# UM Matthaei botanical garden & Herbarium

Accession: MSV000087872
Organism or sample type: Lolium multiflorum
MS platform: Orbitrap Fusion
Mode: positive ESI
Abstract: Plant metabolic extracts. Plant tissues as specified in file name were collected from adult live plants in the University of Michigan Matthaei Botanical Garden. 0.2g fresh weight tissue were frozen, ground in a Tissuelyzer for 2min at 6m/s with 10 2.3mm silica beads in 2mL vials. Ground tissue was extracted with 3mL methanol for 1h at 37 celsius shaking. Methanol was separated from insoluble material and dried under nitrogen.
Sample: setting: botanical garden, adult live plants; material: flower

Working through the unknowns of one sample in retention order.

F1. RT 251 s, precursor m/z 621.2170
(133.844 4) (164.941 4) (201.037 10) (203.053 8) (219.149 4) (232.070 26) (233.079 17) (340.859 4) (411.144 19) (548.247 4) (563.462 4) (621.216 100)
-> Composition C28H38NaO14+; not identified further. A better scan would help confirm this.
Peak formulas, by exact mass: 621.216: C28H38NaO14+ (precursor) | 411.144: C21H24NaO7+ | 233.079: C11H14NaO4+ | 203.053: C6H12NaO6+ | 201.037: C6H10NaO6+

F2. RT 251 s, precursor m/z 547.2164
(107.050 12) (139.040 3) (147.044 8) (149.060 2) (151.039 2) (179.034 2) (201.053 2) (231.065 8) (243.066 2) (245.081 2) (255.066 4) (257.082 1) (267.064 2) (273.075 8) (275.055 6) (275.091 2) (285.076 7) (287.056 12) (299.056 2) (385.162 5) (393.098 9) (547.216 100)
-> Best ion formula, uncertain: C26H36NaO11+. A better scan would help confirm this.
Peak formulas, by exact mass: 547.216: C26H36NaO11+ (precursor) | 385.162: C20H26NaO6+ | 299.056: C16H11O6+ | 287.056: C15H11O6+ | 285.076: C16H13O5+ | 275.091: C13H16NaO5+ | 275.055: C12H12NaO6+ | 273.075: C13H14NaO5+ | 267.064: C14H12NaO4+ | 257.082: C15H13O4+ | 255.066: C15H11O4+ | 245.081: C14H13O4+ | 243.066: C14H11O4+ | 201.053: C10H10NaO3+ | 179.034: C9H7O4+ | 151.039: C8H7O3+ | 149.060: C9H9O2+ | 147.044: C9H7O2+ | 139.040: C7H7O3+ | 107.050: C7H7O+

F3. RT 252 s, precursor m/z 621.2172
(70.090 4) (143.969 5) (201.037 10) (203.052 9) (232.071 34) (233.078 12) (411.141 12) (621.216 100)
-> Composition C28H38NaO14+; not identified further. A better scan would help confirm this.
Peak formulas, by exact mass: 621.216: C28H38NaO14+ (precursor) | 232.071: C11H13NaO4+• | 201.037: C6H10NaO6+ | 143.969: C4O6+•

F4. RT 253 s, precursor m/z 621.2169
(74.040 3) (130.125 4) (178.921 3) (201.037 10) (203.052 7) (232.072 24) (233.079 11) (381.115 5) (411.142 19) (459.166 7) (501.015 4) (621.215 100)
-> Composition C28H38NaO14+; not identified further. A better scan would help confirm this.
Peak formulas, by exact mass: 621.215: C28H38NaO14+ (precursor) | 459.166: C22H28NaO9+ | 411.142: C21H24NaO7+ | 233.079: C11H14NaO4+ | 232.072: C11H13NaO4+•

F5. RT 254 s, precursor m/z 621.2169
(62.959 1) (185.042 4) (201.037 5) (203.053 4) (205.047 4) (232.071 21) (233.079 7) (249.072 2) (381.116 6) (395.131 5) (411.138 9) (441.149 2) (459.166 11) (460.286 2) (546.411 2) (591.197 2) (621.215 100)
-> Tentatively COc1cc(C(O)C(COC2OC(CO)C(O)C(O)C2O)Oc2c(OC)cc(C=CCO)cc2OC)cc(OC)c1O or a related isomer (C28H38O14, [M+Na]+).
Peak formulas, by exact mass: 621.215: C28H38NaO14+ (precursor) | 459.166: C22H28NaO9+ | 381.116: C16H22NaO9+ | 233.079: C11H14NaO4+ | 232.071: C11H13NaO4+• | 205.047: C9H10NaO4+ | 201.037: C6H10NaO6+

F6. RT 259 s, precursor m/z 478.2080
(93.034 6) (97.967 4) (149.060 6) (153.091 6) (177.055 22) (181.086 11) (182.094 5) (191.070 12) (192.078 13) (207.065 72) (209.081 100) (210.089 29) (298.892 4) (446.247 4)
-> Best ion formula, uncertain: C24H32NO9+.
Peak formulas, by exact mass: 210.089: C11H14O4+• | 209.081: C11H13O4+ | 207.065: C11H11O4+ | 192.078: C11H12O3+• | 191.070: C11H11O3+ | 181.086: C10H13O3+ | 177.055: C10H9O3+ | 153.091: C9H13O2+ | 149.060: C9H9O2+ | 93.034: C6H5O+

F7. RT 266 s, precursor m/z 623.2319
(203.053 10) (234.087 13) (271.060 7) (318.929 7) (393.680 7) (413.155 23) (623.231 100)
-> Composition C28H40NaO14+; not identified further. A better scan would help confirm this.

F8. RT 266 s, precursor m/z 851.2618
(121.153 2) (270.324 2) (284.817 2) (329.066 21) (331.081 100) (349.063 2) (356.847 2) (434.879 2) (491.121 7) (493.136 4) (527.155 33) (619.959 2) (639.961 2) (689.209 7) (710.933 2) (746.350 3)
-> Likely formula C39H46O21 ([M+H]+, ion C39H47O21+).

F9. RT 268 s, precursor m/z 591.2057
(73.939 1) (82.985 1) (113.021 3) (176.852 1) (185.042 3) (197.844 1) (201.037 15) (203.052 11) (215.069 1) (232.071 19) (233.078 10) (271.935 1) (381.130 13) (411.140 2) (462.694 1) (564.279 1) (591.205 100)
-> Likely formula C27H36O13 ([M+Na]+, ion C27H36NaO13+). A better scan would help confirm this.
Ranked candidates for C27H36O13 [M+Na]+: Guaiacylglycerol beta-sinapyl ether 7-O-glucoside, COc1cc(C(OC2OC(CO)C(O)C(O)C2O)C(CO)Oc2c(OC)cc(C=CCO)cc2OC)ccc1O: 0.24 | Citrusin B, COc1cc(C(O)C(CO)Oc2c(OC)cc(C=CCO)cc2OC)ccc1OC1OC(CO)C(O)C(O)C1O: 0.17 | other: 0.59
Peak formulas, by exact mass: 591.205: C27H36NaO13+ (precursor) | 232.071: C11H13NaO4+• | 215.069: C11H12NaO3+ | 201.037: C6H10NaO6+ | 185.042: C6H10NaO5+ | 113.021: C3H6NaO3+

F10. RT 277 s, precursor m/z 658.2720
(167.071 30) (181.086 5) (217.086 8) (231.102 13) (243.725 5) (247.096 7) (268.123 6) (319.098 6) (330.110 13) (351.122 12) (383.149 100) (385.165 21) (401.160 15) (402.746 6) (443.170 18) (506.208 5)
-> Likely formula C30H40O15 ([M+NH4]+, ion C30H44NO15+). Some main peaks are unassigned, so the spectrum may be mixed.

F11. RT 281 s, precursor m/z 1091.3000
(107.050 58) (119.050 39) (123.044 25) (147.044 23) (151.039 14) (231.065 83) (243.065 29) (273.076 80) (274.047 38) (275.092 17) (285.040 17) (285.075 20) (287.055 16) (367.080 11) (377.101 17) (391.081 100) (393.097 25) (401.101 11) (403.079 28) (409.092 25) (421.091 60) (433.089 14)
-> Fragments with one fitting formula: 123.044 C7H7O2+, 107.050 C7H7O+. Formula: undetermined. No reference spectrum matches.

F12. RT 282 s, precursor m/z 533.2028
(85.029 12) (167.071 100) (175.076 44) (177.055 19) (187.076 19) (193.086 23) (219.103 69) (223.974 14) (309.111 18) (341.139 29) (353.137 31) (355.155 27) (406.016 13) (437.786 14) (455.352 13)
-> Best ion formula, uncertain: C27H33O11+.
Ranked candidates for C27H34O12 [M+H-H2O]+: Eucommin A, COc1cc(C2OCC3C(c4cc(OC)c(OC5OC(CO)C(O)C(O)C5O)c(OC)c4)OCC23)ccc1O: 0.10 | other: 0.90
Peak formulas, by exact mass: 355.155: C21H23O5+ | 341.139: C20H21O5+ | 219.103: C13H15O3+ | 187.076: C12H11O2+ | 177.055: C10H9O3+ | 175.076: C11H11O2+ | 167.071: C9H11O3+ | 85.029: C4H5O2+

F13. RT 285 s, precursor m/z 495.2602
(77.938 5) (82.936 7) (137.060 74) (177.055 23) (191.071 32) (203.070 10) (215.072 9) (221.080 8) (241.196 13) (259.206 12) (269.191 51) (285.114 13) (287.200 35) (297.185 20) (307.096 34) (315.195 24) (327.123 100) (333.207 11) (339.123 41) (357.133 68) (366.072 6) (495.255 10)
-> Composition C26H39O9+; not identified further. A better scan would help confirm this.

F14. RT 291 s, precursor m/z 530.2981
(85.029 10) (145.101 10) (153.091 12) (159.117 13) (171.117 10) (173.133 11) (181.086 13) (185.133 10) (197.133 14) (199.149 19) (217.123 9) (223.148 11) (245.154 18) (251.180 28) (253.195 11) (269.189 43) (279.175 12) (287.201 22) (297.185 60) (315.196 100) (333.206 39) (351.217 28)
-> Likely formula C26H40O10 ([M+NH4]+, ion C26H44NO10+).
Peak formulas, by exact mass: 351.217: C20H31O5+ | 333.206: C20H29O4+ | 287.201: C19H27O2+ | 279.175: C20H23O+ | 253.195: C19H25+ | 251.180: C19H23+ | 223.148: C17H19+ | 217.123: C14H17O2+ | 199.149: C15H19+ | 197.133: C15H17+ | 185.133: C14H17+ | 181.086: C10H13O3+ | 173.133: C13H17+ | 171.117: C13H15+ | 159.117: C12H15+ | 153.091: C9H13O2+ | 145.101: C11H13+ | 85.029: C4H5O2+

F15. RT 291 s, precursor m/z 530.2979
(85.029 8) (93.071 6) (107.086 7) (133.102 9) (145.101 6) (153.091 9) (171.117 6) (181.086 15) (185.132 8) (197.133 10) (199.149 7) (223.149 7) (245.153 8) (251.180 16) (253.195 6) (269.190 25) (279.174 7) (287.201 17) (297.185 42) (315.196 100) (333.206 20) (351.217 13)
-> Likely formula C26H40O10 ([M+NH4]+, ion C26H44NO10+). Some main peaks are unassigned, so the spectrum may be mixed.

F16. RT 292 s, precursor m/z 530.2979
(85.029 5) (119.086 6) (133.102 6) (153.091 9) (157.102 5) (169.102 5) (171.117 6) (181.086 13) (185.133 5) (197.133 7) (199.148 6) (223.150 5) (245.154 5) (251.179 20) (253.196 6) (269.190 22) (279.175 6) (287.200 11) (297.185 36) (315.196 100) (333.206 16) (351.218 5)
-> Likely formula C26H40O10 ([M+NH4]+, ion C26H44NO10+). Some main peaks are unassigned, so the spectrum may be mixed.

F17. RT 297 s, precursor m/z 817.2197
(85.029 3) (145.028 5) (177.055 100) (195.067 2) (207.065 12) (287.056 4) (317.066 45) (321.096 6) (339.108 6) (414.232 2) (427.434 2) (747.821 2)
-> Tentatively COc1cc(C=CC(=O)OCC2OC(OC3C(Oc4c(-c5ccc(O)c(OC)c5)oc5cc(O)cc(O)c5c4=O)OC(CO)C(O)C3O)C(O)C(O)C2O)ccc1O or a related isomer (C38H40O20, [M+H]+). Class: Flavonoids.
Ranked candidates for C38H40O20 [M+H]+: COc1cc(C=CC(=O)OCC2OC(OC3C(Oc4c(-c5ccc(O)c(OC)c5)oc5cc(O)cc(O)c5c4=O)OC(CO)C(O)C3O)C(O)C(O)C2O)ccc1O: 0.17 | COc1cc(C=CC(=O)OCC2OC(Oc3c(-c4ccc(O)c(OC)c4)oc4cc(O)cc(O)c4c3=O)C(OC3OC(CO)C(O)C(O)C3O)C(O)C2O)ccc1O (in silico): 0.03 | COc1cc(C=CC(=O)OCC2OC(Oc3c(-c4ccc(O)c(OC)c4)oc4cc(OC5OC(CO)C(O)C(O)C5O)cc(O)c4c3=O)C(O)C(O)C2O)ccc1O (in silico): 0.03 | other: 0.77
Peak formulas, by exact mass: 339.108: C16H19O8+ | 317.066: C16H13O7+ | 287.056: C15H11O6+ | 207.065: C11H11O4+ | 177.055: C10H9O3+ | 145.028: C9H5O2+

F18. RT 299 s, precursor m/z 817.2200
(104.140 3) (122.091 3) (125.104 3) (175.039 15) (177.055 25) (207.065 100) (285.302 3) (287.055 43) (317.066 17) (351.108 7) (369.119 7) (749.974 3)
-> Tentatively COc1cc(C=CC(=O)OCC2OC(Oc3cc(O)c4c(=O)c(OC5OC(CO)C(O)C(O)C5O)c(-c5ccc(O)cc5)oc4c3)C(O)C(O)C2O)cc(OC)c1O or a related isomer (C38H40O20, [M+H]+). Class: Flavonoids.
Ranked candidates for C38H40O20 [M+H]+: COc1cc(C=CC(=O)OCC2OC(Oc3cc(O)c4c(=O)c(OC5OC(CO)C(O)C(O)C5O)c(-c5ccc(O)cc5)oc4c3)C(O)C(O)C2O)cc(OC)c1O: 0.24 | COc1cc(C=CC(=O)OCC2OC(Oc3ccc(-c4oc5cc(O)cc(O)c5c(=O)c4OC4OC(CO)C(O)C(O)C4O)cc3)C(O)C(O)C2O)cc(OC)c1O: 0.13 | COc1cc(C=CC(=O)OC2C(COC3OC(CO)C(O)C(O)C3O)OC(Oc3cc4c(O)cc(=O)cc-4oc3-c3ccc(O)c(O)c3)C(O)C2O)cc(OC)c1O: 0.10 | COc1cc(C=CC(=O)OCC2OC(Oc3c(-c4ccc(O)cc4)oc4cc(OC5OC(CO)C(O)C(O)C5O)cc(O)c4c3=O)C(O)C(O)C2O)cc(OC)c1O: 0.09 | COc1cc(C=CC(=O)OC2C(Oc3c(-c4ccc(OC5OC(CO)C(O)C(O)C5O)cc4)oc4cc(O)cc(O)c4c3=O)OC(CO)C(O)C2O)cc(OC)c1O: 0.05 | other: 0.39
Peak formulas, by exact mass: 369.119: C17H21O9+ | 351.108: C17H19O8+ | 317.066: C16H13O7+ | 207.065: C11H11O4+ | 177.055: C10H9O3+ | 175.039: C10H7O3+

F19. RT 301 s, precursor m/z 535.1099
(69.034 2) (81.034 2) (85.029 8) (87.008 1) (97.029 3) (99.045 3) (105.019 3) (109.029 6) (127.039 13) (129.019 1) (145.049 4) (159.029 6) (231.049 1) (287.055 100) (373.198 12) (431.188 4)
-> [M+H]+ of C24H22O14; probably UNII-Y21Y84KXUM, O=C(O)CC(=O)OCC1OC(Oc2c(-c3ccc(O)cc3)oc3cc(O)cc(O)c3c2=O)C(O)C(O)C1O or a near isomer. Class: Flavonoids.
Ranked candidates for C24H22O14 [M+H]+: UNII-Y21Y84KXUM, O=C(O)CC(=O)OCC1OC(Oc2c(-c3ccc(O)cc3)oc3cc(O)cc(O)c3c2=O)C(O)C(O)C1O: 0.75 | other: 0.25
Peak formulas, by exact mass: 287.055: C15H11O6+ | 159.029: C6H7O5+ | 127.039: C6H7O3+ | 109.029: C6H5O2+ | 85.029: C4H5O2+

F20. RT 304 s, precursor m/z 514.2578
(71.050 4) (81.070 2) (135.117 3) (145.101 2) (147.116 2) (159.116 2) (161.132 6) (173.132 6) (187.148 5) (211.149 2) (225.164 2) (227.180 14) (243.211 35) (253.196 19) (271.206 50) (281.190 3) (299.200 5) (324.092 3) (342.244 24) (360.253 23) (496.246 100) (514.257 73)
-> Ranked ion formulas (unconfirmed): C25H41NO8P+ (83% of fragment height); C30H37NNaO5+ (83% of fragment height). The first would be C25H40NO8P as [M+H]+. Under C25H41NO8P+: main product ions: 496.246 C25H39NO7P+, 342.244 C22H32NO2+, 299.200 C13H32O5P+, 271.206 C19H27O+, 253.196 C19H25+, 243.211 C18H27+, 227.180 C17H23+, 187.148 C14H19+, 161.132 C12H17+, 71.050 C4H7O+. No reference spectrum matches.

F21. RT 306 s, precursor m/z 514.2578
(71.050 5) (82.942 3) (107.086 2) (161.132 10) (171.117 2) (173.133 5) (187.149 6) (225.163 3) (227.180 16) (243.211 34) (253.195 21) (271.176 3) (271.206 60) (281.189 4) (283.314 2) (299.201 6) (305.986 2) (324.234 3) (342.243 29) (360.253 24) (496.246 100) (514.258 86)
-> Fragments with one fitting formula: 173.133 C13H17+, 71.050 C4H7O+. Formula: undetermined. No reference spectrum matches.

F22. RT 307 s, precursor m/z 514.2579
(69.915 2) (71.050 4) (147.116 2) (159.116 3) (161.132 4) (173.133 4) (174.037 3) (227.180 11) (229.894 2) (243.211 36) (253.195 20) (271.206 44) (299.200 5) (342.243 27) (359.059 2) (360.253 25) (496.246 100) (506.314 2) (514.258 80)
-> Ranked ion formulas (unconfirmed): C25H41NO8P+ (78% of fragment height); C30H37NNaO5+ (78% of fragment height). The first would be C25H40NO8P as [M+H]+. Under C25H41NO8P+: main product ions: 496.246 C25H39NO7P+, 299.200 C13H32O5P+, 271.206 C19H27O+, 253.195 C12H30O3P+, 243.211 C18H27+, 227.180 C17H23+, 173.133 C13H17+, 71.050 C4H7O+. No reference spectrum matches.
